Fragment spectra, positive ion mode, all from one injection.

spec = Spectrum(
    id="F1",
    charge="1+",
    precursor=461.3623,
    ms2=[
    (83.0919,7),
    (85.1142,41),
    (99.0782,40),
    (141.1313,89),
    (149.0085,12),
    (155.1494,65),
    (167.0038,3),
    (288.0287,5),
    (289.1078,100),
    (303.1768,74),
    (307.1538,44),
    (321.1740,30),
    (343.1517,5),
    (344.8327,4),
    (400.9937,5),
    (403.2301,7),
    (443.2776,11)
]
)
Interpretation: Tentative composition C29H49O4+. This ion alone may not settle the call. Some main peaks are unassigned, so the spectrum may be mixed. RT = 33.5 min

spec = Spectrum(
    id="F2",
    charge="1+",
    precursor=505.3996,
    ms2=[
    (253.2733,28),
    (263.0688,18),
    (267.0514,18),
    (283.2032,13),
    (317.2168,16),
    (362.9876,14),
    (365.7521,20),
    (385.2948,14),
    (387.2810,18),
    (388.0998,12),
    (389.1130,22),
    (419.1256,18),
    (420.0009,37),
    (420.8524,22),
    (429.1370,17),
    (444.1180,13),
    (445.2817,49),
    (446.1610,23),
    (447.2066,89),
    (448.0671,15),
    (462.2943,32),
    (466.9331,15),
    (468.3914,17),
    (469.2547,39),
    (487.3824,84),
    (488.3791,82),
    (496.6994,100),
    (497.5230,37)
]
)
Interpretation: Tentative composition C30H53N2O4+. RT = 33.5 min

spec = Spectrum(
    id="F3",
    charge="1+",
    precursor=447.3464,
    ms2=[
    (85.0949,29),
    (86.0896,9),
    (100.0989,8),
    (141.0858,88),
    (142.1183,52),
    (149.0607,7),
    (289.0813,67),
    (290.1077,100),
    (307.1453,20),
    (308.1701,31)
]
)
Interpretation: Tentative composition C28H47O4+. Some main peaks are unassigned, so the spectrum may be mixed. RT = 33.5 min

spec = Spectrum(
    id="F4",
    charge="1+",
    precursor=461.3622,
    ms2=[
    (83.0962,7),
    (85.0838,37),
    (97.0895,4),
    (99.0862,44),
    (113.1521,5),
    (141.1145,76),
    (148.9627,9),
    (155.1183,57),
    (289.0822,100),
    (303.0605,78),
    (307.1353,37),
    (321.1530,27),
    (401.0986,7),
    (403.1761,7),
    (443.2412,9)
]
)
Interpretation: Tentative composition C29H49O4+. This ion alone may not settle the call. Some main peaks are unassigned, so the spectrum may be mixed. RT = 33.8 min

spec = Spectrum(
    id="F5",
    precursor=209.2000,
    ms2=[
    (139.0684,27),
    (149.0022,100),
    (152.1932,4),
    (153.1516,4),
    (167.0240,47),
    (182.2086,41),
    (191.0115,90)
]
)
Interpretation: Reads as siloxane background ion. A better scan would help confirm this. Estimated probability 0.74. RT = 33.9 min

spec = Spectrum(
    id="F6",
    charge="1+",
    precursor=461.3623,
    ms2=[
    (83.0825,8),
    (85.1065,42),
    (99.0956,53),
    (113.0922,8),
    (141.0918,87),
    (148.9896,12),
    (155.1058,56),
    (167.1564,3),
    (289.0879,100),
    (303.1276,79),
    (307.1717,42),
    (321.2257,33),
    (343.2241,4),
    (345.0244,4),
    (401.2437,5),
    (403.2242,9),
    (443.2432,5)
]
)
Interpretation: Tentative composition C29H49O4+. This ion alone may not settle the call. Some main peaks are unassigned, so the spectrum may be mixed. RT = 34.0 min

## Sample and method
Source: Homo sapiens
Instrument: LTQ Velos ETD
Method: LC-MS/MS lipidomics, positive mode
Material: cerebrospinal fluid
Clinical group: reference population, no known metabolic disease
Project: Undiagnosed Disease Network Study Results, CSF lipidomics and metabolomics
